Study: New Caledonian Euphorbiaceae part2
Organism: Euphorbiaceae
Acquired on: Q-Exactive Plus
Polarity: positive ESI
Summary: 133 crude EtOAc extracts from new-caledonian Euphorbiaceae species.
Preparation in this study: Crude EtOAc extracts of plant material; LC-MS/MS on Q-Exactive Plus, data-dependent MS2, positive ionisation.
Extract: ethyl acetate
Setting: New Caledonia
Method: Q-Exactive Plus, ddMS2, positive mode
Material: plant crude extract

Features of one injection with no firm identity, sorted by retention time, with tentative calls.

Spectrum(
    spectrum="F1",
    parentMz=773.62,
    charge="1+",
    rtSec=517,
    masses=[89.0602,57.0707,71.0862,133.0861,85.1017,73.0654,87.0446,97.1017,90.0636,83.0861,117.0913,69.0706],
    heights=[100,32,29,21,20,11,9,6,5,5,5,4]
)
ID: Ion formula probably C40H86NO12+. What was isolated is the M+1 isotope of that ion. Confidence 0.68.

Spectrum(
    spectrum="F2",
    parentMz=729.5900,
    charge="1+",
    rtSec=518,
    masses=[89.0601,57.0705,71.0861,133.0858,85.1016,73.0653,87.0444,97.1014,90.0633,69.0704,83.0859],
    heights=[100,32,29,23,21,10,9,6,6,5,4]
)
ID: [M+NH4]+ of C38H78O11; a weak lead is CCCCCCCCCCCCCCCCCCOCCOCCOCCOCCOCCOCCOCCOCCOCCOCCO or something close to it. What was isolated is the M+1 isotope of that ion. Confidence 0.55.

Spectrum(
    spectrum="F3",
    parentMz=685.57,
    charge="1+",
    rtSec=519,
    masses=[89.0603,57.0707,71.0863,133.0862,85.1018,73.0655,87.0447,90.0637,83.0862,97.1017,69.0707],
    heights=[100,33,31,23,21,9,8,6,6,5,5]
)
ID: By mass alone: 97.1017 C7H13+, 89.0603 C4H9O2+, 87.0447 C4H7O2+, 85.1018 C6H13+, 83.0862 C6H11+, 73.0655 C4H9O+, 71.0863 C5H11+, 69.0707 C5H9+, 57.0707 C4H9+. Often a marker: 89.0603 (polyethylene glycol unit); isomers are possible.

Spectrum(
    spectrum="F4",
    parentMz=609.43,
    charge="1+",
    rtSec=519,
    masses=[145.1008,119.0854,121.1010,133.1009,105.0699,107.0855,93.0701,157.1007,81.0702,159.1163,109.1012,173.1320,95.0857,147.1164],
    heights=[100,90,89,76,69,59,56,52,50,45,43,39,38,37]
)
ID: By mass alone: 145.1008 C11H13+, 119.0854 C9H11+, 109.1012 C8H13+, 107.0855 C8H11+, 105.0699 C8H9+, 95.0857 C7H11+, 93.0701 C7H9+, 81.0702 C6H9+.

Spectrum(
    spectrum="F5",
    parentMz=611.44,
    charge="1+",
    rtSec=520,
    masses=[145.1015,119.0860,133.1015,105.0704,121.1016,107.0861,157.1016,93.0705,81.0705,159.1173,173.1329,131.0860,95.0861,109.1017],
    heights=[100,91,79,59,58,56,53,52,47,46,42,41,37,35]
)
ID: By mass alone: 173.1329 C13H17+, 159.1173 C12H15+, 157.1016 C12H13+, 145.1015 C11H13+, 131.0860 C10H11+, 119.0860 C9H11+, 109.1017 C8H13+, 107.0861 C8H11+, 105.0704 C8H9+, 95.0861 C7H11+, 93.0705 C7H9+, 81.0705 C6H9+.

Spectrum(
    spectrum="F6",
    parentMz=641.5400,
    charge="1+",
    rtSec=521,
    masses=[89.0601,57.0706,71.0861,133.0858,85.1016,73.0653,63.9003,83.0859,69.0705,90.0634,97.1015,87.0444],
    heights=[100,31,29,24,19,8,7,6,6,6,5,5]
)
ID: [M+NH4]+ of C34H70O9; a weak lead is CCCCCCCCCCCCCCCCCCOCCOCCOCCOCCOCCOCCOCCOCCO or something close to it. Class: Organooxygen compounds. What was isolated is the M+1 isotope of that ion. Confidence 0.50.

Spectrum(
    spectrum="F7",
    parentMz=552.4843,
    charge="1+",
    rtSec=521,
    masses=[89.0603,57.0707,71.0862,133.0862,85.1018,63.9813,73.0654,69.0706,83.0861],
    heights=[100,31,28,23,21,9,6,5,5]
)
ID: By mass alone: 89.0603 C4H9O2+, 85.1018 C6H13+, 73.0654 C4H9O+, 71.0862 C5H11+, 69.0706 C5H9+, 57.0707 C4H9+. Often a marker: 89.0603 (polyethylene glycol unit); isomers are possible.

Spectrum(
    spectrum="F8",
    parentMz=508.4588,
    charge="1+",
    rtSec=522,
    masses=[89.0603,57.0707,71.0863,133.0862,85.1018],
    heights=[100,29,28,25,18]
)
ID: By mass alone: 89.0603 C4H9O2+, 85.1018 C6H13+, 71.0863 C5H11+, 57.0707 C4H9+. Often a marker: 89.0603 (polyethylene glycol unit); isomers are possible.

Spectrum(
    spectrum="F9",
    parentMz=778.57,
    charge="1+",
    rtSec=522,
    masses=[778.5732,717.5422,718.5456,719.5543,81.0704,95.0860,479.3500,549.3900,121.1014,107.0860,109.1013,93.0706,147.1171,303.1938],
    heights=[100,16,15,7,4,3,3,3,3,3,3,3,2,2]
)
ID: By mass alone: 109.1013 C8H13+, 107.0860 C8H11+, 95.0860 C7H11+, 93.0706 C7H9+, 81.0704 C6H9+.

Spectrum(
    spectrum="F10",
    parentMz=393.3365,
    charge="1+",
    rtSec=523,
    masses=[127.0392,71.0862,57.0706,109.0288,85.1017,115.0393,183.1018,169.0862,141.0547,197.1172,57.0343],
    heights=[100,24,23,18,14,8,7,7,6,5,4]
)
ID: By mass alone: 127.0392 C6H7O3+, 115.0393 C5H7O3+, 109.0288 C6H5O2+, 85.1017 C6H13+, 71.0862 C5H11+, 57.0706 C4H9+.

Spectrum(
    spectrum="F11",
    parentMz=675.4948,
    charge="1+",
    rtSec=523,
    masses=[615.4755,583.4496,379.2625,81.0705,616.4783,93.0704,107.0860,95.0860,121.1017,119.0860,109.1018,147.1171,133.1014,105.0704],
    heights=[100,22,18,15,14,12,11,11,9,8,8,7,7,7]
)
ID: By mass alone: 119.0860 C9H11+, 109.1018 C8H13+, 107.0860 C8H11+, 105.0704 C8H9+, 95.0860 C7H11+, 93.0704 C7H9+, 81.0705 C6H9+.

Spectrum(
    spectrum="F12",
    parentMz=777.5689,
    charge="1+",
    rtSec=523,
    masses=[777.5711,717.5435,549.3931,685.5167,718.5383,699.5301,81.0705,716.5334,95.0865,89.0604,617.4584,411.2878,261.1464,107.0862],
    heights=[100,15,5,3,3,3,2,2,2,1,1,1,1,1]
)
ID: By mass alone: 107.0862 C8H11+, 89.0604 C4H9O2+, 81.0705 C6H9+.

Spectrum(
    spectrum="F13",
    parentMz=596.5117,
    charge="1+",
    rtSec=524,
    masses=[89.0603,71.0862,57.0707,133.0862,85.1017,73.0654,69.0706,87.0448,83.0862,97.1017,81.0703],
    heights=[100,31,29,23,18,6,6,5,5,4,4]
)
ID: By mass alone: 89.0603 C4H9O2+, 87.0448 C4H7O2+, 85.1017 C6H13+, 73.0654 C4H9O+, 71.0862 C5H11+, 69.0706 C5H9+, 57.0707 C4H9+. Often a marker: 89.0603 (polyethylene glycol unit); isomers are possible.

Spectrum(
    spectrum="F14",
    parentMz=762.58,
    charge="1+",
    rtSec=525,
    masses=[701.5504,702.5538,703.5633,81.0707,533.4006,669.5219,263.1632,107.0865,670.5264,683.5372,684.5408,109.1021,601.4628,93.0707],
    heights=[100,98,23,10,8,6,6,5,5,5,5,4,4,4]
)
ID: By mass alone: 107.0865 C8H11+, 81.0707 C6H9+.

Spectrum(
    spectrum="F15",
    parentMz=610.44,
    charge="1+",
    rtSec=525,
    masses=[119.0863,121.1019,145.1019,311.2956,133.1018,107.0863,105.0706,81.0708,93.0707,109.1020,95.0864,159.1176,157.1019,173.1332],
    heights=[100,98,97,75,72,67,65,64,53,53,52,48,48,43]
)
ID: By mass alone: 173.1332 C13H17+, 159.1176 C12H15+, 157.1019 C12H13+, 145.1019 C11H13+, 119.0863 C9H11+, 109.1020 C8H13+, 107.0863 C8H11+, 105.0706 C8H9+, 95.0864 C7H11+, 93.0707 C7H9+, 81.0708 C6H9+.

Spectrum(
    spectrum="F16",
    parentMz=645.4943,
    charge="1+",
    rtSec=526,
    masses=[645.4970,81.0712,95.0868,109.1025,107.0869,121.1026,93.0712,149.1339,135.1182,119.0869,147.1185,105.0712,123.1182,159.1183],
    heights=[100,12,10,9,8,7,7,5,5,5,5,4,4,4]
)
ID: Unassigned.

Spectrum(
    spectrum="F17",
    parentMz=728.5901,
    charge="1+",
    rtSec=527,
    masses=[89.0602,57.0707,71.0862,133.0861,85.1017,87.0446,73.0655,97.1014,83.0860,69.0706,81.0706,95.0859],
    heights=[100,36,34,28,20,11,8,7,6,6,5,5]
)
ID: By mass alone: 97.1014 C7H13+, 95.0859 C7H11+, 89.0602 C4H9O2+, 87.0446 C4H7O2+, 85.1017 C6H13+, 83.0860 C6H11+, 81.0706 C6H9+, 73.0655 C4H9O+, 71.0862 C5H11+, 69.0706 C5H9+, 57.0707 C4H9+. Often a marker: 89.0602 (polyethylene glycol unit); isomers are possible.

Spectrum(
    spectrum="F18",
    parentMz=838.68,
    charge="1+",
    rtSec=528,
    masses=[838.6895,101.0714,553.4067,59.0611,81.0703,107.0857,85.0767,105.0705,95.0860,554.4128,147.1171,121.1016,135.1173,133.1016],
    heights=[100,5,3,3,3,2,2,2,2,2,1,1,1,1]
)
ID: Ion formula probably C50H93O9+. What was isolated is the M+1 isotope of that ion. Confidence 0.57.

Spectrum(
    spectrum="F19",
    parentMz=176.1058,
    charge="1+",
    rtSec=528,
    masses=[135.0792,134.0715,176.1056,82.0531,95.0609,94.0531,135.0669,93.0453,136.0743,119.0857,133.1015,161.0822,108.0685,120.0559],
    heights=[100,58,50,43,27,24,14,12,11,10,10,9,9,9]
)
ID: By mass alone: 135.0669 C6H7N4+, 134.0715 C7H8N3+, 120.0559 C6H6N3+, 119.0857 C9H11+.

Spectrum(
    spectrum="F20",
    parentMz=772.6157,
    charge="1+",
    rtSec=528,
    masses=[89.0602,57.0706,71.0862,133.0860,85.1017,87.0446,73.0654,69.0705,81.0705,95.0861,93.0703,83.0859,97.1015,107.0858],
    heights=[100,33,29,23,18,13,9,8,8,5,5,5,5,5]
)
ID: By mass alone: 95.0861 C7H11+, 93.0703 C7H9+, 89.0602 C4H9O2+, 87.0446 C4H7O2+, 85.1017 C6H13+, 81.0705 C6H9+, 73.0654 C4H9O+, 71.0862 C5H11+, 69.0705 C5H9+, 57.0706 C4H9+. Often a marker: 89.0602 (polyethylene glycol unit); isomers are possible.

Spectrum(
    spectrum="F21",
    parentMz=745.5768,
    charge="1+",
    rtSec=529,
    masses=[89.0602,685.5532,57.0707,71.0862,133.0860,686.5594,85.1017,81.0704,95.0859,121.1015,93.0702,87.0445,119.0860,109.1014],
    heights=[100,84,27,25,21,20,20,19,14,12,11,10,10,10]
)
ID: By mass alone: 119.0860 C9H11+, 109.1014 C8H13+, 95.0859 C7H11+, 93.0702 C7H9+, 89.0602 C4H9O2+, 87.0445 C4H7O2+, 85.1017 C6H13+, 81.0704 C6H9+, 71.0862 C5H11+, 57.0707 C4H9+. Often a marker: 89.0602 (polyethylene glycol unit); isomers are possible.

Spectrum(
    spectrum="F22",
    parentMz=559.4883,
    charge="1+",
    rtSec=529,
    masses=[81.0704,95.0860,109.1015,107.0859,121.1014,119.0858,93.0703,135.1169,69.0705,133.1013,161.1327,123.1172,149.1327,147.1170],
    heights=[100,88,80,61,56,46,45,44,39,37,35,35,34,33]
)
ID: By mass alone: 161.1327 C12H17+, 149.1327 C11H17+, 123.1172 C9H15+, 119.0858 C9H11+, 109.1015 C8H13+, 107.0859 C8H11+, 95.0860 C7H11+, 93.0703 C7H9+, 81.0704 C6H9+, 69.0705 C5H9+.

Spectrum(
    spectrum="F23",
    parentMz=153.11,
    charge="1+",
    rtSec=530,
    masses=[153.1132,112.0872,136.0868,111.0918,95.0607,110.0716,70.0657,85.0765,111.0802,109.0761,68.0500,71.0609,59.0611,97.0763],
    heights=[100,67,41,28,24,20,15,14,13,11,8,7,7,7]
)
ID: By mass alone: 85.0765 C4H9N2+, 71.0609 C3H7N2+, 70.0657 C4H8N+, 59.0611 C2H7N2+. Often a marker: 70.0657 (proline immonium); isomers are possible.

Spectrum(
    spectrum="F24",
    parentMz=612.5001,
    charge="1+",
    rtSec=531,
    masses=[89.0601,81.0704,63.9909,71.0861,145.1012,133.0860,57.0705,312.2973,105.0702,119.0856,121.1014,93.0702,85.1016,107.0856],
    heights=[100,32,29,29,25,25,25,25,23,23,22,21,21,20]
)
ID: By mass alone: 145.1012 C11H13+, 119.0856 C9H11+, 107.0856 C8H11+, 105.0702 C8H9+, 93.0702 C7H9+, 89.0601 C4H9O2+, 85.1016 C6H13+, 81.0704 C6H9+, 71.0861 C5H11+, 57.0705 C4H9+. Often a marker: 89.0601 (polyethylene glycol unit); isomers are possible.

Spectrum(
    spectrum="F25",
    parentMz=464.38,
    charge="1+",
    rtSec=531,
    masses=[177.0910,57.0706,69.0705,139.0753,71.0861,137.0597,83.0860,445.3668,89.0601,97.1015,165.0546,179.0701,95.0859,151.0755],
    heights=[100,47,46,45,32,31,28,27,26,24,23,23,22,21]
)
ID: By mass alone: 97.1015 C7H13+, 95.0859 C7H11+, 89.0601 C4H9O2+, 83.0860 C6H11+, 71.0861 C5H11+, 69.0705 C5H9+, 57.0706 C4H9+. Often a marker: 89.0601 (polyethylene glycol unit); isomers are possible.

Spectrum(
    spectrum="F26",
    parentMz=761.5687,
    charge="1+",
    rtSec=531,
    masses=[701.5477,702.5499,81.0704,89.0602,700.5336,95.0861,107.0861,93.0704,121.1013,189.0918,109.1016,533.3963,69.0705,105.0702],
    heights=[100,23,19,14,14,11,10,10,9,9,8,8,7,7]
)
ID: By mass alone: 109.1016 C8H13+, 107.0861 C8H11+, 105.0702 C8H9+, 95.0861 C7H11+, 93.0704 C7H9+, 89.0602 C4H9O2+, 81.0704 C6H9+, 69.0705 C5H9+.

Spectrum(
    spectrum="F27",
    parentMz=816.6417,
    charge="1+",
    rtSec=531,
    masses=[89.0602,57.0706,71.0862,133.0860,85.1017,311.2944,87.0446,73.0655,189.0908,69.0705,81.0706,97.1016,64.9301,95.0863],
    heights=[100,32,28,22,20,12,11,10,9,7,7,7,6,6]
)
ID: By mass alone: 97.1016 C7H13+, 95.0863 C7H11+, 89.0602 C4H9O2+, 87.0446 C4H7O2+, 85.1017 C6H13+, 81.0706 C6H9+, 73.0655 C4H9O+, 71.0862 C5H11+, 69.0705 C5H9+, 57.0706 C4H9+. Often a marker: 89.0602 (polyethylene glycol unit); isomers are possible.

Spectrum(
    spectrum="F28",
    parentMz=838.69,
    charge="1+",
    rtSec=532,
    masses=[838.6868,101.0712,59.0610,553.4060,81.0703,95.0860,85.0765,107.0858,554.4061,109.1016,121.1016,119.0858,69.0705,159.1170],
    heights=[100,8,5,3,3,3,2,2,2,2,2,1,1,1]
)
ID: By mass alone: 159.1170 C12H15+, 119.0858 C9H11+, 109.1016 C8H13+, 107.0858 C8H11+, 101.0712 C4H9N2O+, 95.0860 C7H11+, 85.0765 C4H9N2+, 81.0703 C6H9+, 69.0705 C5H9+, 59.0610 C2H7N2+.

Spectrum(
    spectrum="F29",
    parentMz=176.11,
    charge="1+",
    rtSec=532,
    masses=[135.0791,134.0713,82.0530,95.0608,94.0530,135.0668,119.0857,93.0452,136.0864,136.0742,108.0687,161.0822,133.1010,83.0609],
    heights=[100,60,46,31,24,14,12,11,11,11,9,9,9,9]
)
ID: No annotation.
